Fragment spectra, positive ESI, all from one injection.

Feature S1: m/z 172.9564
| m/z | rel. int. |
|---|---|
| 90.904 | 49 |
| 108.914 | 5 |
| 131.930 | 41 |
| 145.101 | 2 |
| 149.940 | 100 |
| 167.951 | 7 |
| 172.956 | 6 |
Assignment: Likely inorganic or metal-containing ion. Confidence 0.80. Observed at 392 s.

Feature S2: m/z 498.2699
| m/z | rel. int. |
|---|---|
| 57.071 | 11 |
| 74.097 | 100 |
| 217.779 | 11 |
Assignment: Low-mass fragments fit 74.097 C4H12N+. Tentative formulas, best first: C25H40NO9+ 0.36. Observed at 394 s.

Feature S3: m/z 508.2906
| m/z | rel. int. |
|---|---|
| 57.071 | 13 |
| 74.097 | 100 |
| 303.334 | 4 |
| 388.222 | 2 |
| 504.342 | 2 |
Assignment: Best ion formula, uncertain: C27H42NO8+. Confidence 0.57. Observed at 396 s.
Fragment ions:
- m/z 74.097 C4H12N+
- m/z 57.071 C4H9+

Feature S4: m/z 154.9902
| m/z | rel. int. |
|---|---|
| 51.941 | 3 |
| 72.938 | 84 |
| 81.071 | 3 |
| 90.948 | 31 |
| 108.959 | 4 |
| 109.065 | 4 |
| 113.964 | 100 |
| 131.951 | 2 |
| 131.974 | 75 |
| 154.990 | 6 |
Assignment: Likely inorganic or metal-containing ion. Confidence 0.80. Observed at 396 s.

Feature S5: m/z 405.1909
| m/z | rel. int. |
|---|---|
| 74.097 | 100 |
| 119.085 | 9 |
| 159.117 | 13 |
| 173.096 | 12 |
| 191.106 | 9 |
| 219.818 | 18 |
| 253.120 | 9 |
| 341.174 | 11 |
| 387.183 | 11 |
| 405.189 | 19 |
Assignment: Best ion formula, uncertain: C22H29O7+. Much of the strong signal is not assigned to this ion. Observed at 396 s.

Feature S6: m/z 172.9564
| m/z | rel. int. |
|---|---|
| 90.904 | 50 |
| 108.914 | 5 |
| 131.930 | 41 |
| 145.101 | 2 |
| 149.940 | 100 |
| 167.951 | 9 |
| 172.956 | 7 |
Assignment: Likely inorganic or metal-containing ion. Confidence 0.80. Observed at 398 s.

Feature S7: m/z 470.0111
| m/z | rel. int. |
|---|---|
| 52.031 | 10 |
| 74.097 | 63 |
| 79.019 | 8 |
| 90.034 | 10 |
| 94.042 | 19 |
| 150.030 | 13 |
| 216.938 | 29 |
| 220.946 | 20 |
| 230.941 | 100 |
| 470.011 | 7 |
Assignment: Low-mass fragments fit 150.030 C6H4N3O2+, 90.034 C6H4N+, 79.019 C5H3O+, 74.097 C4H12N+. Observed at 398 s.

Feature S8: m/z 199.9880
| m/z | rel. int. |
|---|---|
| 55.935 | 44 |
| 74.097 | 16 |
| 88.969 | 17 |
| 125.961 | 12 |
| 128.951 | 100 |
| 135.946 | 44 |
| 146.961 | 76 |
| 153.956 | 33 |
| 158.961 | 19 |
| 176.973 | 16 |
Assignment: Likely inorganic or metal-containing ion. Confidence 0.80. Observed at 399 s.

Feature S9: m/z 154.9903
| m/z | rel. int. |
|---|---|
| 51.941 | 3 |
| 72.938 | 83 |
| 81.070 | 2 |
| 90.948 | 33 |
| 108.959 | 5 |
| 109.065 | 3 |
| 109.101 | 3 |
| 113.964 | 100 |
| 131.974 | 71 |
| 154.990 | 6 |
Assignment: Likely inorganic or metal-containing ion. Confidence 0.80. Observed at 402 s.

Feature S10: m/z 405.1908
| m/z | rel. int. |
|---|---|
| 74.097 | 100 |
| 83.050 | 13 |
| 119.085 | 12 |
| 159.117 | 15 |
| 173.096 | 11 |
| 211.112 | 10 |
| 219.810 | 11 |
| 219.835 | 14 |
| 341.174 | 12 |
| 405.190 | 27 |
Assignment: Best ion formula, uncertain: C22H29O7+. Much of the strong signal is not assigned to this ion. Observed at 404 s.

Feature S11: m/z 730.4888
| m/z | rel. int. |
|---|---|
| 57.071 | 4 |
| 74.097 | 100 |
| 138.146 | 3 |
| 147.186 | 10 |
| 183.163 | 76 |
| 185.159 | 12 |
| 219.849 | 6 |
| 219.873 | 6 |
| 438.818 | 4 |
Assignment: Low-mass fragments fit 74.097 C4H12N+. Tentative formulas, best first: C42H68NO9+ 0.40. Observed at 406 s.

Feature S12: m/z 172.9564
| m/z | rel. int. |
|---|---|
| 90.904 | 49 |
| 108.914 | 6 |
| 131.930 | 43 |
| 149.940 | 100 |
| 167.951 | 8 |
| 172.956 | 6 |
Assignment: Likely inorganic or metal-containing ion. Confidence 0.80. Observed at 409 s.

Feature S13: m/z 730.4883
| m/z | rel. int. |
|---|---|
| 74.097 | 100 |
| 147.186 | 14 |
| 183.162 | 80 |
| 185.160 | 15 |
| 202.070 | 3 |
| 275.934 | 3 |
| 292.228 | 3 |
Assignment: Low-mass fragments fit 74.097 C4H12N+. Tentative formulas, best first: C42H68NO9+ 0.39. Observed at 411 s.

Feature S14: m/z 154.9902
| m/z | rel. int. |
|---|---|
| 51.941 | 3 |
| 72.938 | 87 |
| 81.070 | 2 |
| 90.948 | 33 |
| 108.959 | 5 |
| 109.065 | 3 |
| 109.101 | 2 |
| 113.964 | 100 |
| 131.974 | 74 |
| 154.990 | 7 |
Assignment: Likely inorganic or metal-containing ion. Confidence 0.80. Observed at 414 s.

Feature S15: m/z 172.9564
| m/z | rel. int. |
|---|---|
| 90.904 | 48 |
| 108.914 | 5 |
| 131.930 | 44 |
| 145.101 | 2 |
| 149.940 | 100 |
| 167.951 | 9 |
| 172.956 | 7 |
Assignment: Likely inorganic or metal-containing ion. Confidence 0.80. Observed at 416 s.

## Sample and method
Source given for the study: environmental samples
MS platform: Q Exactive
Setting: CTD cast seawater
Method: LC-MS/MS positive mode, Q Exactive
Material: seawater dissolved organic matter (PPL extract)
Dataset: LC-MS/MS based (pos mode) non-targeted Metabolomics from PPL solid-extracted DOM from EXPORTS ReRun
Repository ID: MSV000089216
